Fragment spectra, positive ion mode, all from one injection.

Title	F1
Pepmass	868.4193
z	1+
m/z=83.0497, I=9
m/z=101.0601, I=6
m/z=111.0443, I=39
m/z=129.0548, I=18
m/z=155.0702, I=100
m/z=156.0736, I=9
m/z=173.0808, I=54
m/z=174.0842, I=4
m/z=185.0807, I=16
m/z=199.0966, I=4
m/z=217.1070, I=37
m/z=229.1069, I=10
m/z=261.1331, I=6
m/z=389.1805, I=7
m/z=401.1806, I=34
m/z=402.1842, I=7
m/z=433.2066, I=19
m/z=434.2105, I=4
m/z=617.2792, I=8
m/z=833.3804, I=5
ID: Assigned ions: 229.1069 C11H17O5+, 217.1070 C10H17O5+, 185.0807 C9H13O4+, 173.0808 C8H13O4+, 129.0548 C6H9O3+, 111.0443 C6H7O2+. Ion formula probably C39H66NO20+. Estimated probability 0.85. Elutes at 5.0 min.

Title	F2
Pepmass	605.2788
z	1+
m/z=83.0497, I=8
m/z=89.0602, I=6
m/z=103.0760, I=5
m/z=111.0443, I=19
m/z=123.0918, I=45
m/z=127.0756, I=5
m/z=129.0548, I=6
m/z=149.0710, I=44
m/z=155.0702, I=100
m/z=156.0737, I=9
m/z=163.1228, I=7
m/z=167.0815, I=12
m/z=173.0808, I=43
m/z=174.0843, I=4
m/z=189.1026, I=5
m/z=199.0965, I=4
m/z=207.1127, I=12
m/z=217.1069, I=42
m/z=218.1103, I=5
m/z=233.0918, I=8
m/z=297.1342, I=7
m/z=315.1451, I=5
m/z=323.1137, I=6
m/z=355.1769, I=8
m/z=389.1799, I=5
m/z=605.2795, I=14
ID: Ion formula probably C28H45O14+. A better scan would help confirm this. Estimated probability 0.73. Elutes at 5.0 min.

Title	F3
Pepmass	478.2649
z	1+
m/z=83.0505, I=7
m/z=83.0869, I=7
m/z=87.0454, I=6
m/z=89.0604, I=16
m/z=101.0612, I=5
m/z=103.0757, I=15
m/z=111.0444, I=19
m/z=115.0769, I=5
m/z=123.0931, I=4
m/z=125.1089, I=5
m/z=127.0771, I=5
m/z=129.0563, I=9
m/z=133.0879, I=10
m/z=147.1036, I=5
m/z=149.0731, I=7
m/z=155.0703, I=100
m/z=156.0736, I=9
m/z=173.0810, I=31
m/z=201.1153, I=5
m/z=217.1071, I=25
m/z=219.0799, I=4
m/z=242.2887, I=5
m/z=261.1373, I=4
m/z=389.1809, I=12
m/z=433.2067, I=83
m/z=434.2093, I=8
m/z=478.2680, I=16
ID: Neutral losses: C2H7N to 433.2067. Ion C22H40NO10+, likely [M+NH4]+ of C22H36O10; structure open. A better scan would help confirm this. Estimated probability 0.77. Elutes at 5.0 min.

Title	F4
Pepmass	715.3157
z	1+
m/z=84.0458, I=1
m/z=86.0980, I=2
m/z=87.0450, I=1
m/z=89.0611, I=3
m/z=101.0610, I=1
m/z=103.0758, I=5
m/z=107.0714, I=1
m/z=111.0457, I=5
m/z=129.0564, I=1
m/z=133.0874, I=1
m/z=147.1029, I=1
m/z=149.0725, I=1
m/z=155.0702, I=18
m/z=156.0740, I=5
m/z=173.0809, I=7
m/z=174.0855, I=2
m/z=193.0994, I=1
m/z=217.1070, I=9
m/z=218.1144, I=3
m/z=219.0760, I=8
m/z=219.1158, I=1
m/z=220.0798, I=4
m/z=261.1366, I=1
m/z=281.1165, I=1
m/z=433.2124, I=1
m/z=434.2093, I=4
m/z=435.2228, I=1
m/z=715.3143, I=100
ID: Low-mass fragments fit 89.0611 C4H9O2+, 86.0980 C5H12N+. No confident formula. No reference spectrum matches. Elutes at 5.1 min.

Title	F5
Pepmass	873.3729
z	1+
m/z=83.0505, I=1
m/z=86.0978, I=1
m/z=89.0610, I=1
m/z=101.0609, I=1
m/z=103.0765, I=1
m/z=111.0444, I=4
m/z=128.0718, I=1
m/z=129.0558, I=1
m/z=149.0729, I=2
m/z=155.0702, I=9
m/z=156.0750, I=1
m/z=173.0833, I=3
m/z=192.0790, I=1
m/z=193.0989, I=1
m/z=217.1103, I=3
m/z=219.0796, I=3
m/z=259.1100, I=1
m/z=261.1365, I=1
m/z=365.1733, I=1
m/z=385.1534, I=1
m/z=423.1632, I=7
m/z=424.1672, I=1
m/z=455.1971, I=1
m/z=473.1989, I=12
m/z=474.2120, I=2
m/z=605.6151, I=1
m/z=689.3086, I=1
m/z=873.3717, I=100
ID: Ion formula probably C39H62NaO20+. This ion alone may not settle the call. Estimated probability 0.83. Elutes at 5.1 min.

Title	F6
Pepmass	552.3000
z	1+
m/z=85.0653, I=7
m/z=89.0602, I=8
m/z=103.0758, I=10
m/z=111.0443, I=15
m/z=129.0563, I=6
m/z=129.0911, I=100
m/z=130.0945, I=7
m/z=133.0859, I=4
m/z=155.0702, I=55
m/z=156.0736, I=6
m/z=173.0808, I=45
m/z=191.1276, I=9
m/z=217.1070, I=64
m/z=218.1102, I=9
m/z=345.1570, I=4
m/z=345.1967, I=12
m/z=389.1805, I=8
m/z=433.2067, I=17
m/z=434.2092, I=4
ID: Peaks explained: 433.2067 C20H33O10+, 217.1070 C10H17O5+, 173.0808 C8H13O4+, 129.0911 C7H13O2+. Ion formula probably C25H46NO12+. Estimated probability 0.66. Elutes at 5.1 min.

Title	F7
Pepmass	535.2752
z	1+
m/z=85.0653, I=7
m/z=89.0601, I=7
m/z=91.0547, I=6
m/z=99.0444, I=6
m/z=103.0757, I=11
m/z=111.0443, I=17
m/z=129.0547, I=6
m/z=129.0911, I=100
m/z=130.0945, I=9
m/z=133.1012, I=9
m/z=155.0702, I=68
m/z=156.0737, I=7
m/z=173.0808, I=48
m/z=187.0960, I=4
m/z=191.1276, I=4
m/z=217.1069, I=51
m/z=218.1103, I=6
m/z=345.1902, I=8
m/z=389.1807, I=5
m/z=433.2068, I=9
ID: Low-mass fragments fit 89.0601 C4H9O2+. Ranked ion formulas (unconfirmed): C25H43O12+ 0.21. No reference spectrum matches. Elutes at 5.1 min.

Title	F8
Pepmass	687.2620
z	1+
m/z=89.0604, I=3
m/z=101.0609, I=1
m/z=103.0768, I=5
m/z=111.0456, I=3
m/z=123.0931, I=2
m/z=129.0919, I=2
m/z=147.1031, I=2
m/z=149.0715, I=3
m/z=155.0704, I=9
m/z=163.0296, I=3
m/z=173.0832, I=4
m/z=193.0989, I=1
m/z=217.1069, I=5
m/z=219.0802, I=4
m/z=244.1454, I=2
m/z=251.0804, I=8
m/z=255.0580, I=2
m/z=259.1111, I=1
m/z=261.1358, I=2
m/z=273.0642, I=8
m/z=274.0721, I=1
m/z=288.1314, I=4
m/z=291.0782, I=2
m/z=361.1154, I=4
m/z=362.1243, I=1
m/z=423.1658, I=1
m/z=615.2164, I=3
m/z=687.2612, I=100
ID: Ion C30H48KO15+, likely [M+K]+ of C30H48O15; structure open. Class: Carboxylic acids and derivatives. This ion alone may not settle the call. Estimated probability 0.86. Elutes at 5.1 min.

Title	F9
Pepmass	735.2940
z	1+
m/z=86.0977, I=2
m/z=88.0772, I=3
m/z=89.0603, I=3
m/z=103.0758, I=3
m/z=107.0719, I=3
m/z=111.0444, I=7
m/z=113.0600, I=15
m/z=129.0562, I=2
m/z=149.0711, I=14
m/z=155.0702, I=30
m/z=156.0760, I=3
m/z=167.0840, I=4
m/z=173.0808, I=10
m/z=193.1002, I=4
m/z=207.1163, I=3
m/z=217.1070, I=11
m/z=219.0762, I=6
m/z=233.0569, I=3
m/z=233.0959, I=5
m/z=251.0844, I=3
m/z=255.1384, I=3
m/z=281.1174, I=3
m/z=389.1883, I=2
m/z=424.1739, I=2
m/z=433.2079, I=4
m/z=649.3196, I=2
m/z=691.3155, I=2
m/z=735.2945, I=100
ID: Low-mass fragments fit 89.0603 C4H9O2+, 88.0772 C4H10NO+, 86.0977 C5H12N+. No confident formula. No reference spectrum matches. Elutes at 5.1 min.

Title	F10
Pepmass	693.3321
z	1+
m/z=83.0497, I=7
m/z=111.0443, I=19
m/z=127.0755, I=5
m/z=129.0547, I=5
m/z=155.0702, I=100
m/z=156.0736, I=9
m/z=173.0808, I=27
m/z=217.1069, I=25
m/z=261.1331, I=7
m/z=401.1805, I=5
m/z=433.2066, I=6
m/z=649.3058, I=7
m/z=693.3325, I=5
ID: Ion C32H53O16+, likely [M+H]+ of C32H52O16; structure open. Estimated probability 0.77. Elutes at 5.2 min.

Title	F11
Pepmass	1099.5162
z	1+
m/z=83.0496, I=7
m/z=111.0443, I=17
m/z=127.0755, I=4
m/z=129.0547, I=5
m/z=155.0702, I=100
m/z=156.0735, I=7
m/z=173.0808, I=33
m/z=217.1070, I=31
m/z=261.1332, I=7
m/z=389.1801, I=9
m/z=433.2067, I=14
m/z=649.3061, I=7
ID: Ion formula probably C50H83O26+. Estimated probability 0.51. Elutes at 5.2 min.

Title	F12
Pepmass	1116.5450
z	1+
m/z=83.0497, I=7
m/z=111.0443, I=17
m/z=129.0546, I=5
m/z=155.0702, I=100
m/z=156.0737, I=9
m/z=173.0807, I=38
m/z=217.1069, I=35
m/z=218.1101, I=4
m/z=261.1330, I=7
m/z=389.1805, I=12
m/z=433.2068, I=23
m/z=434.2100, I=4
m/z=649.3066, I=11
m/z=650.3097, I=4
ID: Fragments: 649.3066 C30H49O15+, 261.1330 C12H21O6+, 217.1069 C10H17O5+, 173.0807 C8H13O4+, 111.0443 C6H7O2+, 83.0497 C5H7O+. Ion formula probably C50H86NO26+. Estimated probability 0.67. Elutes at 5.2 min.

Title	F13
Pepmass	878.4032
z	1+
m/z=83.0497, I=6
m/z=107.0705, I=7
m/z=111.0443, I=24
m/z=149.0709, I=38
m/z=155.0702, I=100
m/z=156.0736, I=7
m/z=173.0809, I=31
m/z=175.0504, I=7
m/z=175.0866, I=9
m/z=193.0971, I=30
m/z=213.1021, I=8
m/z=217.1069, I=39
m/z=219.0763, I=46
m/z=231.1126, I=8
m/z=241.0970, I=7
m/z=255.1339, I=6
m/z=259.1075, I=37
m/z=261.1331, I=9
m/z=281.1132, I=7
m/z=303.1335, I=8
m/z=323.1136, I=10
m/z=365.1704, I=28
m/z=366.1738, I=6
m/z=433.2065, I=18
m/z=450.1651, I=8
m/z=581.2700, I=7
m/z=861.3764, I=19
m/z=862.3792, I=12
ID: Neutral losses: NH3 to 861.3764. Ion formula probably C41H60N5O16+. Estimated probability 0.58. Elutes at 5.2 min.

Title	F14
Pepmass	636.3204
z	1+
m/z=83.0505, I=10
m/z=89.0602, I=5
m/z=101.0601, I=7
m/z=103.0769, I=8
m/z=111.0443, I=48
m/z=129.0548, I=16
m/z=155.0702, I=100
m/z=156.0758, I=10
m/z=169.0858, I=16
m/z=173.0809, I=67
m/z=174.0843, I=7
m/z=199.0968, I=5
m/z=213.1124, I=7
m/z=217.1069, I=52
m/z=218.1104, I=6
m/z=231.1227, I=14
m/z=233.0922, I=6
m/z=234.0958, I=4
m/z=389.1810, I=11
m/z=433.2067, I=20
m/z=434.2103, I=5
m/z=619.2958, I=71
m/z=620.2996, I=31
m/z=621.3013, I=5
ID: Neutral losses: NH3 to 619.2958. Ion formula probably C29H50NO14+. Estimated probability 0.74. Elutes at 5.2 min.

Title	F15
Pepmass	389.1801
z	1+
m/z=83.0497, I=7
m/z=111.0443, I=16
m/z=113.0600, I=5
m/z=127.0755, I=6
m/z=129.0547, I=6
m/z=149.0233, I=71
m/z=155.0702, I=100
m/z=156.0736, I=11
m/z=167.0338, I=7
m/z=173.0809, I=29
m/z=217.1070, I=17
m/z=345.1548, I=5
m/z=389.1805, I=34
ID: Assigned ions: 217.1070 C10H17O5+, 173.0809 C8H13O4+, 149.0233 C8H5O3+. [M+H]+ of C18H28O9; best candidate, uncertain: 1,4,7,14,17-pentaoxacyclotricosane-8,13,18,23-tetrone, O=C1CCCCC(=O)OCCOC(=O)CCCCC(=O)OCCOCCO1. Estimated probability 0.65. Elutes at 5.2 min.
Structure candidates for C18H28O9 [M+H]+, most likely first: 0.65 1,4,7,14,17-pentaoxacyclotricosane-8,13,18,23-tetrone, O=C1CCCCC(=O)OCCOC(=O)CCCCC(=O)OCCOCCO1; 0.35 other

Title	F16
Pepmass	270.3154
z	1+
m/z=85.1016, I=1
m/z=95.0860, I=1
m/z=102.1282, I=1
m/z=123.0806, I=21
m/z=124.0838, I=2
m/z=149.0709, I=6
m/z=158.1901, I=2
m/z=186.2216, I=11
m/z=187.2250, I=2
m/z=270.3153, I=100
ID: Composition C18H40N+; not identified further. Elutes at 5.3 min.

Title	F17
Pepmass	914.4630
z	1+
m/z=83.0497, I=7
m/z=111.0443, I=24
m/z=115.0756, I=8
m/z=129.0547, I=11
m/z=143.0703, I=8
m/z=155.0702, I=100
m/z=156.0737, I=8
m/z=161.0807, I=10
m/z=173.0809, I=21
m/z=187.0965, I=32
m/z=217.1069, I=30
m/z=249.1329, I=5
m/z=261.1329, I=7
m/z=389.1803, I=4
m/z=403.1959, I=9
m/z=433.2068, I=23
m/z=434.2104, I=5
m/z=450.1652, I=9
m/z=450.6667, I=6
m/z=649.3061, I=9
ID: Ion C41H72NO21+, likely [M+NH4]+ of C41H68O21; structure open. Estimated probability 0.90. Elutes at 5.3 min.

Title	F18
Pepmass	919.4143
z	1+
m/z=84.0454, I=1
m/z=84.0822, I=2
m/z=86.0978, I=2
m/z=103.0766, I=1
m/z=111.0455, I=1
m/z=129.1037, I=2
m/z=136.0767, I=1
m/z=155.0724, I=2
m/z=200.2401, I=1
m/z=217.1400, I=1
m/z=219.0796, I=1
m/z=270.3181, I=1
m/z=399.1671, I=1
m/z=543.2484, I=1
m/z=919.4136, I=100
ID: Low-mass fragments fit 86.0978 C5H12N+, 84.0822 C5H10N+, 84.0454 C4H6NO+. Often a marker: 86.0978 (leucine or isoleucine immonium), 84.0822 (lysine or pipecolate immonium), 84.0454 (glutamate or glutamine fragment); isomers are possible. No confident formula. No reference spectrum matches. Elutes at 5.3 min.

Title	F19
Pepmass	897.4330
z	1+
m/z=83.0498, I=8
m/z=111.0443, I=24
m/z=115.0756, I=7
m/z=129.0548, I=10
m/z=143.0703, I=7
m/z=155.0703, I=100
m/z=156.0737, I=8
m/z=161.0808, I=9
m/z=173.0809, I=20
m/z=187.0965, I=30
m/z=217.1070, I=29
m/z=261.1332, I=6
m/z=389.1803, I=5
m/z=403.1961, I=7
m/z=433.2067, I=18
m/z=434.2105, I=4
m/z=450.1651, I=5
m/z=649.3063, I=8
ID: Ion formula probably C41H69O21+. This ion alone may not settle the call. Estimated probability 0.83. Elutes at 5.3 min.

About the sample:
Organism: Homo sapiens
MS platform: Q Exactive
Preparation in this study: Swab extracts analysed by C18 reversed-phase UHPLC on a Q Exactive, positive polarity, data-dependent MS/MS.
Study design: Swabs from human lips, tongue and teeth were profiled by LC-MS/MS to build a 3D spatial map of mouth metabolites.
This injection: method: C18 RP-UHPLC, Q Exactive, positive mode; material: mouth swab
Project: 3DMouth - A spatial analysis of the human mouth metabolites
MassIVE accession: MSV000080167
